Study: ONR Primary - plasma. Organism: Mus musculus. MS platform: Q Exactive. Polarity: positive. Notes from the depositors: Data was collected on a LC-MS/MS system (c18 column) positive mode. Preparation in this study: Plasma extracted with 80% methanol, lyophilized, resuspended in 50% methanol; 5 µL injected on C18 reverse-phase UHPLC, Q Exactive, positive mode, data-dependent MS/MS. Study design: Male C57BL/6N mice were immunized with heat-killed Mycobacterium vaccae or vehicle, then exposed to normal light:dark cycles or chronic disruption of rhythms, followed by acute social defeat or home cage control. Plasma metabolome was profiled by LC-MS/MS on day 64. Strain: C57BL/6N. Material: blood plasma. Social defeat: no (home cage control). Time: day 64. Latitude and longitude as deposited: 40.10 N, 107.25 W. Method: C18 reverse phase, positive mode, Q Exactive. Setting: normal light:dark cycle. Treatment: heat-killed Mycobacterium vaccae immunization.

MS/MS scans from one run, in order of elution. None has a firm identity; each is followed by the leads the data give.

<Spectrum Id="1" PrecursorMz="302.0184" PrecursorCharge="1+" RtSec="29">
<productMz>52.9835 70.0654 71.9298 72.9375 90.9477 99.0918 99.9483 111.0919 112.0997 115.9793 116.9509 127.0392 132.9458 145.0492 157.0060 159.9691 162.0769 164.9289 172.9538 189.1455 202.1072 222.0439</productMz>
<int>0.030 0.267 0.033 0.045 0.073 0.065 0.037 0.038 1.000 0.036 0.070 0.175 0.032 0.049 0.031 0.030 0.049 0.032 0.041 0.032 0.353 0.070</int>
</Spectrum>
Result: By mass alone: 127.0392 C6H7O3+, 99.0918 C5H11N2+, 70.0654 C4H8N+. Possible markers: 70.0654 (proline immonium).

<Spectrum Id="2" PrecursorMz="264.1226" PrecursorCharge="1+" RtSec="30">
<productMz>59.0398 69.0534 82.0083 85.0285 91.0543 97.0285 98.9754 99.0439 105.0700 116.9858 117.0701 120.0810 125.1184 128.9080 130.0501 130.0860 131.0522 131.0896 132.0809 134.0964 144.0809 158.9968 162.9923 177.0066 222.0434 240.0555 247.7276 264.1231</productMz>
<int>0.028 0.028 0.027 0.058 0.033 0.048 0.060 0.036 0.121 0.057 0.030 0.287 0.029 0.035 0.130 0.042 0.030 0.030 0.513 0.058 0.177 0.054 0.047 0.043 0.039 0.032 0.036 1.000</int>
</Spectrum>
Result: Tentative composition C14H18NO4+. (p = 0.68).
Peaks:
  264.1231 C14H18NO4+ precursor
  144.0809 C10H10N+
  134.0964 C9H12N+
  132.0809 C9H10N+
  130.0860 C6H12NO2+
  130.0501 C5H8NO3+
  120.0810 C8H10N+
  117.0701 C9H9+
  105.0700 C8H9+
  99.0439 C5H7O2+
  97.0285 C5H5O2+
  91.0543 C7H7+
  85.0285 C4H5O2+

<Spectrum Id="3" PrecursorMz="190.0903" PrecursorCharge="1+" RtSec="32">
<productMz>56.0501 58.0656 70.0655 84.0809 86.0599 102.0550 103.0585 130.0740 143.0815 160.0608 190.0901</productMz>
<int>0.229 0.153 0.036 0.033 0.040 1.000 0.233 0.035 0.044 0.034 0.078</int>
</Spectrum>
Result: [M+H]+ of C7H12N2O4; best candidate, uncertain: 2-[3-(carboxymethyl)imidazolidin-1-yl]acetic acid, O=C(O)CN1CCN(CC(=O)O)C1. Class: Carboxylic acids and derivatives. The selected precursor is its M+1 isotope peak. (p = 0.58)

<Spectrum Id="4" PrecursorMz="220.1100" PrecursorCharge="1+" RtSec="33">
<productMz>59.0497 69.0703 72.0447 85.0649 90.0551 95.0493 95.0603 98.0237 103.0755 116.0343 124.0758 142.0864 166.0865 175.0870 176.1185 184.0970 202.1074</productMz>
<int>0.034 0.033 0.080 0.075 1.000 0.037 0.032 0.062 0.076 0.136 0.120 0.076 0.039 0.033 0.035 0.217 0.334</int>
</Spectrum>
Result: By mass alone: 142.0864 C7H12NO2+, 124.0758 C7H10NO+, 103.0755 C5H11O2+, 98.0237 C4H4NO2+, 90.0551 C3H8NO2+, 85.0649 C5H9O+, 72.0447 C3H6NO+.

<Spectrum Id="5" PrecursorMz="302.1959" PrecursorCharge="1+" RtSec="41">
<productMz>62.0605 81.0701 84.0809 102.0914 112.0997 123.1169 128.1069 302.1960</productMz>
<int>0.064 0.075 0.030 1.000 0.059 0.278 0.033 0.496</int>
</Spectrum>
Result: [M+H]+ of C15H27NO5; best candidate, uncertain: CC1(C)CC(OC(=O)CCC(=O)O)CC(C)(C)N1CCO. (p = 0.65).
Peaks:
  302.1960 C15H28NO5+ precursor
  123.1169 C9H15+
  102.0914 C5H12NO+
  81.0701 C6H9+
  62.0605 C2H8NO+
Chance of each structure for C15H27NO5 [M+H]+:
  CC1(C)CC(OC(=O)CCC(=O)O)CC(C)(C)N1CCO (0.65)
  CC1(C)CC(O)CC(C)(C)N1CCOC(=O)CCC(=O)O (0.05)
  CCON1C(C)(C)CC(OC(=O)CCC(=O)O)CC1(C)C (0.04)
  CC(O)N1C(C)(C)CC(OC(=O)CCC(=O)O)CC1(C)C (0.03)
  other (0.23)

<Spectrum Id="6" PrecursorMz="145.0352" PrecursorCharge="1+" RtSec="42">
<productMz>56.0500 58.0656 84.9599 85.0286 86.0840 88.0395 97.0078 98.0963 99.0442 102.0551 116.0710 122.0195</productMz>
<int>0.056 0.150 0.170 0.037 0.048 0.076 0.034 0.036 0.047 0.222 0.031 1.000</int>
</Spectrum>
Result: By mass alone: 88.0395 C3H6NO2+.

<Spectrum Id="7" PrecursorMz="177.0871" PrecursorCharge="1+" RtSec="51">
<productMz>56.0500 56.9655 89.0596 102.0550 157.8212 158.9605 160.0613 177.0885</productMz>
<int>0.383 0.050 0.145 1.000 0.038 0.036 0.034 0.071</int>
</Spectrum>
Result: [M+H]+ of C6H12N2O4; best candidate, uncertain: Ethylenediaminediacetic acid, O=C(O)CNCCNCC(=O)O. (p = 0.70).
Peaks:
  177.0885 C6H13N2O4+ precursor
  102.0550 C4H8NO2+ (C2H5NO2 lost)
  89.0596 C4H9O2+ (C2H4N2O2 lost)
  56.0500 C3H6N+
Chance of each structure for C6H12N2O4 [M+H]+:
  Ethylenediaminediacetic acid, O=C(O)CNCCNCC(=O)O (0.70)
  2-[2-aminoethyl(carboxymethyl)amino]acetic acid, NCCN(CC(=O)O)CC(=O)O (0.11)
  other (0.19)

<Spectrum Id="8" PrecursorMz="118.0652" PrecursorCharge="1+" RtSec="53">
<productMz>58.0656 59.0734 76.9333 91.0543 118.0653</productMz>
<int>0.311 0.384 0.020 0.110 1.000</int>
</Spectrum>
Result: Ion formula C8H8N+; adduct and structure open.

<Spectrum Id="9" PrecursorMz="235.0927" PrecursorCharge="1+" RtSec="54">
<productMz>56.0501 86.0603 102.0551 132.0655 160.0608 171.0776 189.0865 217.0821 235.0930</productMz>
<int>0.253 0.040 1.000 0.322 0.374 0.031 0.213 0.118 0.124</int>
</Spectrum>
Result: Likely Ethylenediaminetriacetic acid, O=C(O)CNCCN(CC(=O)O)CC(=O)O (C8H14N2O6, [M+H]+). Class: Carboxylic acids and derivatives. (p = 0.71).
Peaks:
  235.0930 C8H15N2O6+ precursor
  217.0821 C8H13N2O5+ (H2O lost)
  189.0865 C7H13N2O4+ (CH2O2 lost)
  160.0608 C6H10NO4+ (*CCN(CC(=O)O)CC(=O)O)
  132.0655 C5H10NO3+
  102.0551 C4H8NO2+ (*CCNCC(=O)O)
  56.0501 C3H6N+
Chance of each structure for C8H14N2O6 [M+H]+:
  Ethylenediaminetriacetic acid, O=C(O)CNCCN(CC(=O)O)CC(=O)O (0.71)
  other (0.29)

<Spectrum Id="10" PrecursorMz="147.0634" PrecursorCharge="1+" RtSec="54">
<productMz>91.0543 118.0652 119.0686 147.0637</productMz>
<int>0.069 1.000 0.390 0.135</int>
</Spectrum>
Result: No confident match or formula.

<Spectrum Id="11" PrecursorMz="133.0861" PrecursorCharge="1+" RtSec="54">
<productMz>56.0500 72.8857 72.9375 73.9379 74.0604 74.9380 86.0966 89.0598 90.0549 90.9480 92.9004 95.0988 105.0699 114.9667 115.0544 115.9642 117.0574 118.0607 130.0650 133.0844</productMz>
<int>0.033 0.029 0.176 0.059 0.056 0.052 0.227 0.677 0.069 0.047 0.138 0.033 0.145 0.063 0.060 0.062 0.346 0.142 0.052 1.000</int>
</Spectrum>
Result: By mass alone: 90.0549 C3H8NO2+, 89.0598 C4H9O2+, 74.0604 C3H8NO+. Possible markers: 89.0598 (polyethylene glycol unit).

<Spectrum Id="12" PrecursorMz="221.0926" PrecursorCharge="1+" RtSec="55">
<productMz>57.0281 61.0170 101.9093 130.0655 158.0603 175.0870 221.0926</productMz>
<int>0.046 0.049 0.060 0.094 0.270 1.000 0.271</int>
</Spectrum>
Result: [M+H]+ of C11H12N2O3; best candidate, uncertain: Oxindolylalanine, NC(CC1C(=O)Nc2ccccc21)C(=O)O. (p = 0.62).
Peaks:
  221.0926 C11H13N2O3+ precursor
  175.0870 C10H11N2O+ (CH2O2 lost)
  158.0603 C10H8NO+ (CH5NO2 lost)
  130.0655 C9H8N+ (C2H5NO3 lost)
Chance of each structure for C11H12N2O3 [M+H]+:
  Oxindolylalanine, NC(CC1C(=O)Nc2ccccc21)C(=O)O (0.62)
  O=C(O)C1CC2c3ccccc3NOC2N1 (0.04)
  2-(3-amino-2-oxo-3,4-dihydro-1H-quinolin-4-yl)acetic acid, NC1C(=O)Nc2ccccc2C1CC(=O)O (0.04)
  O=C(O)C1CC2(O)c3ccccc3NC2N1 (0.03)
  other (0.27)

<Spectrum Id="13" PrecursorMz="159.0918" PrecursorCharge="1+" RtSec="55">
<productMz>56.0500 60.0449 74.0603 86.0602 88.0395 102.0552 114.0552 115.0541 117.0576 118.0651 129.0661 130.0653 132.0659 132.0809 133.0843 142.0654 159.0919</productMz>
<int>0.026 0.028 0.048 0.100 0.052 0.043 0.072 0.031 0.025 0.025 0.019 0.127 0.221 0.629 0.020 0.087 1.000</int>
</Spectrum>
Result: Ion C10H11N2+, likely [M+H]+ of C10H10N2; structure open. (p = 0.73).
Peaks:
  159.0919 C10H11N2+ precursor
  142.0654 C10H8N+ (NH3 lost)
  132.0809 C9H10N+ (HCN lost)
  130.0653 C9H8N+ (CH3N lost)
  115.0541 C9H7+ (CH4N2 lost)
  56.0500 C3H6N+
Chance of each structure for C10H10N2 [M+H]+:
  1,2,3,4-tetrahydropyrrolo[2,3-b]indole, c1ccc2c3c([nH]c2c1)NCC3 (0.06)
  3-(aziridin-2-yl)-1H-indole, c1ccc2c(C3CN3)c[nH]c2c1 (0.05)
  2-(1H-indol-3-yl)ethanimine, N=CCc1c[nH]c2ccccc12 (0.04)
  other (0.85)

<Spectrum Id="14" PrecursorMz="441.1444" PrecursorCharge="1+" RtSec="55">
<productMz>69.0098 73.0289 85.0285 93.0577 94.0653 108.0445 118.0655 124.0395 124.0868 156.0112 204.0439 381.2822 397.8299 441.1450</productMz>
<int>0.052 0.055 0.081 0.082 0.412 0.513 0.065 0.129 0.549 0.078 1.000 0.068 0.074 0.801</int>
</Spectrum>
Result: Likely Cc1cc(C)nc(NS(=O)(=O)c2ccc(NC3OC(CO)C(O)C(O)C3O)cc2)n1 (C18H24N4O7S, [M+H]+). Class: Benzene and substituted derivatives. (p = 0.71).
Peaks:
  441.1450 C18H25N4O7S+ precursor
  156.0112 C6H6NO2S+
  124.0868 C6H10N3+ (*Nc1nc(C)cc(C)n1)
  124.0395 C6H6NO2+
  118.0655 C8H8N+
  108.0445 C6H6NO+
  94.0653 C6H8N+
  85.0285 C4H5O2+
  73.0289 C3H5O2+
Chance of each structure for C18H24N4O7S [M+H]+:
  Cc1cc(C)nc(NS(=O)(=O)c2ccc(NC3OC(CO)C(O)C(O)C3O)cc2)n1 (0.71)
  other (0.29)

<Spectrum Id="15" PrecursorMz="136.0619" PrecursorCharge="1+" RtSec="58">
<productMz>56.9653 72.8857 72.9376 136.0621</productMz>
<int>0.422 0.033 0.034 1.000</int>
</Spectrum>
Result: Tentative composition C5H6N5+.
